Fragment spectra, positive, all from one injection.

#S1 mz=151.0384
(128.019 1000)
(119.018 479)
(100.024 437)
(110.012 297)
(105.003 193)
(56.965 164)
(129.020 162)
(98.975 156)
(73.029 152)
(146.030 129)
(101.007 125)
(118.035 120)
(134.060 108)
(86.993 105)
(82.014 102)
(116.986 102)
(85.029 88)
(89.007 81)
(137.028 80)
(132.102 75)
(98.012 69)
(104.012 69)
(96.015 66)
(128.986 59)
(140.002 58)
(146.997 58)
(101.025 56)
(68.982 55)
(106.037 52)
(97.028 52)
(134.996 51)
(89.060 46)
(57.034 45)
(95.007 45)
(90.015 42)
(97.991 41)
Low-mass fragments fit 97.028 C5H5O2+, 85.029 C4H5O2+, 73.029 C3H5O2+. Retention time: 0.3 min.

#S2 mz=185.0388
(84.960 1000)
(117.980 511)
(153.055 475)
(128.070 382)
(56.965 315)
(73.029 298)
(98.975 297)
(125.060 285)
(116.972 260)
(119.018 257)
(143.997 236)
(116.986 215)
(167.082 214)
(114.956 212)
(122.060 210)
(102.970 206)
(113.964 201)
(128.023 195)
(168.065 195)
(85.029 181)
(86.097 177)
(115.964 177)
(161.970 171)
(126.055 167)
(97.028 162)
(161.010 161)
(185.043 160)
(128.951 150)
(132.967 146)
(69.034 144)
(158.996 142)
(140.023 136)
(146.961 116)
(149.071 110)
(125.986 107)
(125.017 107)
Neutral losses: C2H4O2 to 125.017. Low-mass fragments fit 126.055 C6H8NO2+, 125.060 C7H9O2+, 97.028 C5H5O2+, 85.029 C4H5O2+, 73.029 C3H5O2+, 69.034 C4H5O+. Retention time: 0.3 min.

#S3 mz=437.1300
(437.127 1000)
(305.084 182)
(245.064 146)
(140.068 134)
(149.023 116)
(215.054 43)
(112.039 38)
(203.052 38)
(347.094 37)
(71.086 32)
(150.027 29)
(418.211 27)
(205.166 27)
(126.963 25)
Low-mass fragments fit 112.039 C5H6NO2+, 71.086 C5H11+. Retention time: 0.3 min.

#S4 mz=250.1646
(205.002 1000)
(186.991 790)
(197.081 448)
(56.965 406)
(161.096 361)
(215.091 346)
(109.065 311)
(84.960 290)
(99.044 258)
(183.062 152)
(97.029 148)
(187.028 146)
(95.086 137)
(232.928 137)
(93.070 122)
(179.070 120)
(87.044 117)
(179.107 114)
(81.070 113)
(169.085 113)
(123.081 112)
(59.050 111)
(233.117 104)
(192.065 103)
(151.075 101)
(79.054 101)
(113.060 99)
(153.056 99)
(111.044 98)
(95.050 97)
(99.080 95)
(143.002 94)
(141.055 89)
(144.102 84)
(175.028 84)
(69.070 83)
Ion formula C11H24NO5+; adduct and structure open. This ion alone may not settle the call. Much of the strong signal is not assigned to this ion. Retention time: 0.5 min.

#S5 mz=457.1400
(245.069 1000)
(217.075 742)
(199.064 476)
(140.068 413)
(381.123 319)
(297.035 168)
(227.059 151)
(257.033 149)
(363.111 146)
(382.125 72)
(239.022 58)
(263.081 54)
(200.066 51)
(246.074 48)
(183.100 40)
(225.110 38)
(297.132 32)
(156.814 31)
Formula candidates: C21H26N2NaO6S+ (98% of fragment height). Retention time: 1.0 min.

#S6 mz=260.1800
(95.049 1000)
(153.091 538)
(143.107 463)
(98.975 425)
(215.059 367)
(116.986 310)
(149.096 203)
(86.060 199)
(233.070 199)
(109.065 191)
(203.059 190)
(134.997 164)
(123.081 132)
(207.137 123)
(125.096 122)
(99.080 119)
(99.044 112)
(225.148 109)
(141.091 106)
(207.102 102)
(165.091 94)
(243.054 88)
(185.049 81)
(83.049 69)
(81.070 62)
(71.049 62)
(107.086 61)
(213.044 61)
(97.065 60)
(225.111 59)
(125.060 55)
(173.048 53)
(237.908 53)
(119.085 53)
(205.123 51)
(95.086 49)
Low-mass fragments fit 86.060 C4H8NO+, 83.049 C5H7O+, 81.070 C6H9+, 71.049 C4H7O+. Retention time: 1.4 min.

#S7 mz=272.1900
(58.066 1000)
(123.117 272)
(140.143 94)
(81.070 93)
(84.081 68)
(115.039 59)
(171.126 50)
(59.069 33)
Low-mass fragments fit 140.143 C9H18N+, 123.117 C9H15+, 84.081 C5H10N+, 81.070 C6H9+, 58.066 C3H8N+. Retention time: 1.7 min.

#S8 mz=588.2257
(181.050 1000) C9H9O4+
(211.097 481) C11H15O4+
(193.086 225) C11H13O3+
(182.053 91)
(167.070 77) C9H11O3+
(199.060 64) C9H11O5+
(163.075 55) C10H11O2+
(212.100 47)
(343.102 45) C15H19O9+
(325.091 39)
(131.049 36)
(155.070 36)
(137.060 34)
(179.071 31)
(133.065 31)
Likely formula C26H34O14 ([M+NH4]+, ion C26H38NO14+). Confidence 0.73. Retention time: 2.0 min.

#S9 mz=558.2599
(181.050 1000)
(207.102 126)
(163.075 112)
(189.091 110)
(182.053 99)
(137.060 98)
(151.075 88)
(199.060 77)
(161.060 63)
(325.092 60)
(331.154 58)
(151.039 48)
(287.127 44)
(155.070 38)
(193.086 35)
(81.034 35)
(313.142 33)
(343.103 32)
Formula candidates: C32H36N3O6+ (92% of fragment height). Retention time: 2.0 min.

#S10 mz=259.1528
(207.102 1000) C12H15O3+ (loss of CH8O2)
(243.123 573) C12H19O5+ (loss of CH4)
(225.113 411) C12H17O4+ (loss of CH6O)
(179.107 399) C11H15O2+ (loss of C2H8O3)
(183.102 348) C10H15O3+ (loss of C3H8O2)
(149.096 190) C10H13O+ (loss of C3H10O4)
(161.096 182) C11H13O+ (loss of C2H10O4)
(207.137 181)
(189.091 128) C12H13O2+ (loss of CH10O3)
(125.096 127)
(143.107 123) C8H15O2+ (loss of C5H8O3)
(225.147 110)
(101.060 99) C5H9O2+ (loss of C8H14O3)
(99.044 95) C5H7O2+ (loss of C8H16O3)
(147.081 89) C10H11O+ (loss of C3H12O4)
(129.055 85) C6H9O3+ (loss of C7H14O2)
(139.112 78) C9H15O+ (loss of C4H8O4)
(71.049 74) C4H7O+ (loss of C9H16O4)
(107.086 74) C8H11+ (loss of C5H12O5)
(165.091 72) C10H13O2+ (loss of C3H10O3)
(167.107 66) C10H15O2+ (loss of C3H8O3)
(93.070 64) C7H9+ (loss of C6H14O5)
(121.101 61)
(151.112 58) C10H15O+ (loss of C3H8O4)
(259.153 56) C13H23O5+ (precursor)
(123.080 52)
(119.086 52) C9H11+ (loss of C4H12O5)
(97.065 51) C6H9O+ (loss of C7H14O4)
(181.086 51) C10H13O3+ (loss of C3H10O2)
(59.050 48) C3H7O+
(81.070 48) C6H9+ (loss of C7H14O5)
(135.080 46) C9H11O+ (loss of C4H12O4)
(189.127 43)
(109.065 41) C7H9O+ (loss of C6H14O4)
(133.101 41) C10H13+ (loss of C3H10O5)
(83.049 41) C5H7O+ (loss of C8H16O4)
Ion formula probably C13H23O5+. This ion alone may not settle the call. Confidence 0.87. Retention time: 2.1 min.

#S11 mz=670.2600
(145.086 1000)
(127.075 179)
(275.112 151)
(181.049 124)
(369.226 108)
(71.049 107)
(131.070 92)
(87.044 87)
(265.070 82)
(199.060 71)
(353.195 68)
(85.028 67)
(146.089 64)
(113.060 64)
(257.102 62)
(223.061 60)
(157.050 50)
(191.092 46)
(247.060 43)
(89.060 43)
Low-mass fragments fit 145.086 C7H13O3+, 127.075 C7H11O2+, 113.060 C6H9O2+, 87.044 C4H7O2+, 85.028 C4H5O2+, 71.049 C4H7O+. Retention time: 2.1 min.

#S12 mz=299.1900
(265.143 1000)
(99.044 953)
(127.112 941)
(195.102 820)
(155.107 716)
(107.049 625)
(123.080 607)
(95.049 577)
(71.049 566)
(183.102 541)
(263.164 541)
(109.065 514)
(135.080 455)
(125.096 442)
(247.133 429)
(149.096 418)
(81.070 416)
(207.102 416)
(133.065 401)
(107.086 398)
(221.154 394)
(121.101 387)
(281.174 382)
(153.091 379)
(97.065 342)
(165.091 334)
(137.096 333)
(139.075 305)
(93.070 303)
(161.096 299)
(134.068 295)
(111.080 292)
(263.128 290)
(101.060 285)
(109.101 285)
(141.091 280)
Low-mass fragments fit 149.096 C10H13O+, 137.096 C9H13O+, 127.112 C8H15O+, 111.080 C7H11O+, 109.101 C8H13+, 109.065 C7H9O+, 107.086 C8H11+, 107.049 C7H7O+, 99.044 C5H7O2+, 97.065 C6H9O+, 95.049 C6H7O+, 93.070 C7H9+, 81.070 C6H9+, 71.049 C4H7O+. Retention time: 2.2 min.

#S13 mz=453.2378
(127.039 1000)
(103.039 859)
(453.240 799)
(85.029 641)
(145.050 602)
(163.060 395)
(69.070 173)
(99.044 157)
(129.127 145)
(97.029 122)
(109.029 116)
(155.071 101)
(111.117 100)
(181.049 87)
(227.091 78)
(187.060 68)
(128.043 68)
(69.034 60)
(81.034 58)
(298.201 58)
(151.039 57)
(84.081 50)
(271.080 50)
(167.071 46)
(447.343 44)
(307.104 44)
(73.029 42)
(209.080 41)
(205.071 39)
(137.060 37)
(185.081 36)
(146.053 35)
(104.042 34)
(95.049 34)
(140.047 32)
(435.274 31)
Formula candidates: C26H33N2O5+ (97% of fragment height). Top candidate: [M+H]+ of C26H32N2O5. Assuming C26H33N2O5+: fragment formulas: 298.201 C16H28NO4+, 227.091 C11H15O5+, 209.080 C11H13O4+, 187.060 C8H11O5+, 181.049 C9H9O4+, 167.071 C9H11O3+, 163.060 C6H11O5+, 155.071 C8H11O3+, 151.039 C8H7O3+, 145.050 C6H9O4+, 129.127 C8H17O+, 127.039 C6H7O3+, 111.117 C8H15+, 109.029 C6H5O2+, 103.039 C4H7O3+, 99.044 C5H7O2+, 97.029 C5H5O2+, 85.029 C4H5O2+, 84.081 C5H10N+, 81.034 C5H5O+, 73.029 C3H5O2+, 69.070 C5H9+, 69.034 C4H5O+. Retention time: 2.2 min.

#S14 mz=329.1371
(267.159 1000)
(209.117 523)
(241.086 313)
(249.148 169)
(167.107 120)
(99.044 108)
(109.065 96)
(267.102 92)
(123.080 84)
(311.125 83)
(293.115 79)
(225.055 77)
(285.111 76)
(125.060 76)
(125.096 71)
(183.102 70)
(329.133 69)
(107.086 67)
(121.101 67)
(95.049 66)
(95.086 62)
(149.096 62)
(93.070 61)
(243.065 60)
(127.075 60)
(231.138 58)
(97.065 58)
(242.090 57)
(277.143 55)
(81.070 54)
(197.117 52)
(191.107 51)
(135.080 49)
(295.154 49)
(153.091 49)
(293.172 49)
Ion formula probably C19H21O5+. This ion alone may not settle the call. Retention time: 2.3 min.

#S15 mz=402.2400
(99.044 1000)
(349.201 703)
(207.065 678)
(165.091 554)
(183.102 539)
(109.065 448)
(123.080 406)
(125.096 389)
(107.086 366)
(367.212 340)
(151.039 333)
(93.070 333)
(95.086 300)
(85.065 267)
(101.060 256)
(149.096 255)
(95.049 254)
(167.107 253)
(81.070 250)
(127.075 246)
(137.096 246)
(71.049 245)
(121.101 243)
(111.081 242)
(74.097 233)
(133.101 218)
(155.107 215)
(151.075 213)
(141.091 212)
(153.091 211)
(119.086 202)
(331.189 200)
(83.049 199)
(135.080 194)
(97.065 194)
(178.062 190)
Low-mass fragments fit 135.080 C9H11O+, 133.101 C10H13+, 119.086 C9H11+, 111.081 C7H11O+, 109.065 C7H9O+, 107.086 C8H11+, 101.060 C5H9O2+, 99.044 C5H7O2+, 95.086 C7H11+, 95.049 C6H7O+, 93.070 C7H9+, 85.065 C5H9O+, 83.049 C5H7O+, 81.070 C6H9+, 74.097 C4H12N+, 71.049 C4H7O+. Formula candidates: C20H37NO5P+ (95% of fragment height). Retention time: 2.7 min.

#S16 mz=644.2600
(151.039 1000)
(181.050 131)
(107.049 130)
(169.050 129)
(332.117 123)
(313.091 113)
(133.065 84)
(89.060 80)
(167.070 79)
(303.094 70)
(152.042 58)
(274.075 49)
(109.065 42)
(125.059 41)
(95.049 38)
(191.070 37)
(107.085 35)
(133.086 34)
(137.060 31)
Low-mass fragments fit 107.049 C7H7O+, 89.060 C4H9O2+. Retention time: 2.7 min.

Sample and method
Organism or sample type: Homo sapiens
Instrument: Q Exactive
Study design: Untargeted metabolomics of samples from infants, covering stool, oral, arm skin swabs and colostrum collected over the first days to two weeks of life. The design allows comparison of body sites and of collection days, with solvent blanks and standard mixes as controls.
Time: day 3
Material: arm skin swab
Extract: ethanol-water (9:1)
Method: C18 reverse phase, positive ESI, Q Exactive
Tags: SEED, untargeted metabolomics, fecal
